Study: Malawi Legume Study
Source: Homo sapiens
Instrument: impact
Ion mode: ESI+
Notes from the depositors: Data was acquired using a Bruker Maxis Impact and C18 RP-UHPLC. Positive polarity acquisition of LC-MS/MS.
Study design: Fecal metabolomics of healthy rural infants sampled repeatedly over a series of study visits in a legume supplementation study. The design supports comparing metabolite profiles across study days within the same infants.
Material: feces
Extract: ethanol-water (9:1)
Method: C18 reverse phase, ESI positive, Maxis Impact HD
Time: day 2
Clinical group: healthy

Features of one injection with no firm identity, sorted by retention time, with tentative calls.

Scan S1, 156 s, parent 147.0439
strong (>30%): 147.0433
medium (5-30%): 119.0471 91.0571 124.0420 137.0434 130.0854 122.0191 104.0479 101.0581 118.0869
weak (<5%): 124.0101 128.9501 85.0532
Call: Composition C9H7O2+; not identified further.

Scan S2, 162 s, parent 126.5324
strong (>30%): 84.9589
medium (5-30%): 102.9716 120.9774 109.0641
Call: Reads as inorganic or metal-containing ion. (p = 0.80)

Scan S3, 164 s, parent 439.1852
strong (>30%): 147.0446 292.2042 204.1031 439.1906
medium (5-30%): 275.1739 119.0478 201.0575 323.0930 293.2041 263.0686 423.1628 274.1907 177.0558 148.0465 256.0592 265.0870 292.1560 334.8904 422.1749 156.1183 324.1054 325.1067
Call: Ion formula probably C24H27N2O6+. This scan alone may not settle the call. (p = 0.73)

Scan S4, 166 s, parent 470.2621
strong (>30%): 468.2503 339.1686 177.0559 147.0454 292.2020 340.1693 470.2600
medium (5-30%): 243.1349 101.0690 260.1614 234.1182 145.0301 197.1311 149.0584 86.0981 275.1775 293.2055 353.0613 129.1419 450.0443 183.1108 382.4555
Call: Ion formula probably C26H36N3O5+. This scan alone may not settle the call. (p = 0.72)

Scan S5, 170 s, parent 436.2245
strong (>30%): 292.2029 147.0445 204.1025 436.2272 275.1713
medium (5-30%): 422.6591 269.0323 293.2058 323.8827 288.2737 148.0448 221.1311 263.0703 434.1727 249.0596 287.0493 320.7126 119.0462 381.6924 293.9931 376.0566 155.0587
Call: Ion formula probably C25H30N3O4+.

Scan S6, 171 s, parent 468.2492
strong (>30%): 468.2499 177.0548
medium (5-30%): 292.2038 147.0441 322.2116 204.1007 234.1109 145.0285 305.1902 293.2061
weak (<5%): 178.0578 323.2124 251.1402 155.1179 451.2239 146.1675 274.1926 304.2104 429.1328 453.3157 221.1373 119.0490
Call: Tentatively COc1cc(C=CC(=O)NCCCCN(CCCN)C(=O)C=Cc2ccc(O)cc2)ccc1O or a related isomer (C26H33N3O5, [M+H]+). Class: Cinnamic acids and derivatives. (p = 0.52).
Ranked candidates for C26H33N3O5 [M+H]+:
  0.11 COc1cc(C=CC(=O)NCCCCN(CCCN)C(=O)C=Cc2ccc(O)cc2)ccc1O
  0.11 COc1cc(C=CC(=O)NCCCCNCCCNC(=O)C=Cc2ccc(O)cc2)ccc1O
  0.10 COc1cc(C=CC(=O)N(CCCCN)CCCNC(=O)C=Cc2ccc(O)cc2)ccc1O
  0.05 COc1cc(C=CC(=O)NCCCNCCCCNC(=O)C=Cc2ccc(O)cc2)ccc1O
  0.63 none of these

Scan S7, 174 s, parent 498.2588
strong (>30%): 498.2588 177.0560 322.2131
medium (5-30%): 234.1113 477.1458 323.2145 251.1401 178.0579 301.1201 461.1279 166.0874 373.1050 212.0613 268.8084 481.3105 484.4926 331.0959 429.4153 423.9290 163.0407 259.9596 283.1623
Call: Fragments: 323.2145 C21H27N2O+, 322.2131 C17H28N3O3+, 301.1201 C16H17N2O4+, 251.1401 C13H19N2O3+, 234.1113 C13H16NO3+, 177.0560 C10H9O3+. Tentatively Di-feruloyl-spermidine, COc1cc(C=CC(=O)NCCCCNCCCNC(=O)C=Cc2ccc(O)c(OC)c2)ccc1O or a related isomer (C27H35N3O6, [M+H]+).

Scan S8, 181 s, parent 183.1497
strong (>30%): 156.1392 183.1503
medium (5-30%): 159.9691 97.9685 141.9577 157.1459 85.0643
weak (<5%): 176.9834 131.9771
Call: Mass differences fit HCN to 156.1392. Fragment formulas: 156.1392 C9H18NO+, 85.0643 C5H9O+. Likely formula C10H18N2O ([M+H]+, ion C10H19N2O+). (p = 0.89)

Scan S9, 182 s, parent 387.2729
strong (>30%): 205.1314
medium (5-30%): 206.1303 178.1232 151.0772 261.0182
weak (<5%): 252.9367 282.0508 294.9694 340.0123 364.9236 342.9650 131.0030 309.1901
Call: Composition C20H36N4NaO2+; not identified further. This scan alone may not settle the call. (p = 0.96)

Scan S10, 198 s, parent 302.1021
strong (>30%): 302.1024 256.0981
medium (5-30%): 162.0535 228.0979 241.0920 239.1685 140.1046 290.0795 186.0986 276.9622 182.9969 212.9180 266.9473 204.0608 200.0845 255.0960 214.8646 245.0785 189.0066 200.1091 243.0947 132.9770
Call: Mass differences fit CH2O2 to 256.0981. Likely formula C16H15NO5 ([M+H]+, ion C16H16NO5+).

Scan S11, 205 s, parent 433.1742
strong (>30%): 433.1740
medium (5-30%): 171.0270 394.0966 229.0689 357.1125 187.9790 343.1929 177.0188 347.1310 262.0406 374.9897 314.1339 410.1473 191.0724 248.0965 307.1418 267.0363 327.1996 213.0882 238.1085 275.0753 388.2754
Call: Composition C23H26N2NaO5+; not identified further. Another ion of the same compound would help confirm this.

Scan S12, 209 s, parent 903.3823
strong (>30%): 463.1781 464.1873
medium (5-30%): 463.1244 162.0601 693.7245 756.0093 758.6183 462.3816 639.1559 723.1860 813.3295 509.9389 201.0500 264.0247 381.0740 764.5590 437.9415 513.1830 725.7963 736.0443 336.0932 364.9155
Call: Ion formula probably C50H48N12NaO4+. (p = 0.58).
Ranked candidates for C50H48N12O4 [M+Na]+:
  0.39 C=CC(=O)N1CCCC(n2nc(-c3ccc(Oc4ccccc4)cc3)c3c(NCCC(=O)N4CCCC(n5nc(-c6ccc(Oc7ccccc7)cc6)c6c(N)ncnc65)C4)ncnc32)C1
  0.61 none of these

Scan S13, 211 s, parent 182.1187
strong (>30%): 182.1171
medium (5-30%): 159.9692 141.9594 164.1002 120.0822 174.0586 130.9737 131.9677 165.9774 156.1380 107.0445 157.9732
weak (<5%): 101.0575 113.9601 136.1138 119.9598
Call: Mass differences fit CH2O2 to 136.1138. Ion formula probably C10H16NO2+. This scan alone may not settle the call.

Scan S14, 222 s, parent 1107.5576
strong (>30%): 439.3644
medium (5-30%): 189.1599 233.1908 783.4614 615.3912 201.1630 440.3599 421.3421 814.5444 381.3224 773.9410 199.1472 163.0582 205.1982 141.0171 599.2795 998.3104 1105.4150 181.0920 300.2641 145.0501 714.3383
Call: Composition C53H87O24+; not identified further. This scan alone may not settle the call. Much of the strong signal is not assigned to this ion.

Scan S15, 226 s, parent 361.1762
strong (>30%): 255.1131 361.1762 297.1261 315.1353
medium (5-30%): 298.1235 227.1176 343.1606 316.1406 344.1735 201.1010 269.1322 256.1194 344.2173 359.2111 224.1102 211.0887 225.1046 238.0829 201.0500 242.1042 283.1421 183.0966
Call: Mass differences fit C2H6O to 315.1353. Ion formula probably C19H25N2O5+. (p = 0.58).
Ranked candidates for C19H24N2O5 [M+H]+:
  0.39 CCOC(=O)C(=NO)C1=NC2(CCCC2)Cc2cc(OC)c(OC)cc21
  0.61 none of these

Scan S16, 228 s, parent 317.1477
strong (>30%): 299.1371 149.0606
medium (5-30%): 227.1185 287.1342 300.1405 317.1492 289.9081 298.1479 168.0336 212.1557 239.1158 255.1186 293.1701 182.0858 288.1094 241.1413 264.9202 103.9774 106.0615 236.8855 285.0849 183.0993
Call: Mass differences fit H2O to 299.1371. Likely formula C17H20N2O4 ([M+H]+, ion C17H21N2O4+). This scan alone may not settle the call. (p = 0.84)

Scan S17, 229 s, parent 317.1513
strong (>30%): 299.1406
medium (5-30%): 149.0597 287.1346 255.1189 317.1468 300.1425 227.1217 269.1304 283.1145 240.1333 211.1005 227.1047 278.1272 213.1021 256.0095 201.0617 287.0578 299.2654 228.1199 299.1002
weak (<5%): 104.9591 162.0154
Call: Mass differences fit H2O to 299.1406. Likely formula C17H20N2O4 ([M+H]+, ion C17H21N2O4+). This scan alone may not settle the call. (p = 0.85)

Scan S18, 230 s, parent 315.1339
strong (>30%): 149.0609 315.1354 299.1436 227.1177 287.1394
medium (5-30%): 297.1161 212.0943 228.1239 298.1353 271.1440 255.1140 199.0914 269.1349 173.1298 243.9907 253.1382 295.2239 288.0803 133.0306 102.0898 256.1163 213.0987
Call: Mass differences fit CO to 287.1394, CO2 to 271.1440, C2H4O2 to 255.1140. Fragments: 287.1394 C16H19N2O3+, 227.1177 C14H15N2O+, 149.0609 C9H9O2+. Likely formula C17H18N2O4 ([M+H]+, ion C17H19N2O4+). (p = 0.78)

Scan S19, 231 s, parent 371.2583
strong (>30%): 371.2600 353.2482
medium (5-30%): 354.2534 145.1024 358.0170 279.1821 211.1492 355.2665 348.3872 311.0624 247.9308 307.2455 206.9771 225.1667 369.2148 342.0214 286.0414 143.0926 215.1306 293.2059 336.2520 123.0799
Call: Mass differences fit H2O to 353.2482. Peaks explained: 353.2482 C24H33O2+, 211.1492 C16H19+, 145.1024 C11H13+. Composition C24H35O3+; not identified further.

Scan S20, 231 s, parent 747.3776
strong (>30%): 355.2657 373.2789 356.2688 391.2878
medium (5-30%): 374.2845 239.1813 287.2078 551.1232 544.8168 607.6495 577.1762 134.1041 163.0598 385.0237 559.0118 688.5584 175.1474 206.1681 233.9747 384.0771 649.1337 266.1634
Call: Fragments: 577.1762 C24H33O16+, 355.2657 C24H35O2+, 239.1813 C18H23+. Ion formula probably C36H59O16+.

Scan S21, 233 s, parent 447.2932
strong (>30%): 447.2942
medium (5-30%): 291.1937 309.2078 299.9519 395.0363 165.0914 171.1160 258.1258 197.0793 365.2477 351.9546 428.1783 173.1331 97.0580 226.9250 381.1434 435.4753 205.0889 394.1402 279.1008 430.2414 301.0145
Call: Ion formula probably C21H44NaO8+. Another ion of the same compound would help confirm this.

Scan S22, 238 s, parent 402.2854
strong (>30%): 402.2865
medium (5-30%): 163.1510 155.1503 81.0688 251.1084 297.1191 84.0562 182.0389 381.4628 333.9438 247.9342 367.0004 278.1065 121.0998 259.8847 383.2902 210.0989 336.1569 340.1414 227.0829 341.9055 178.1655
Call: Main product ions: 210.0989 C7H16NO6+, 81.0688 C6H9+. Ion formula probably C21H40NO6+.
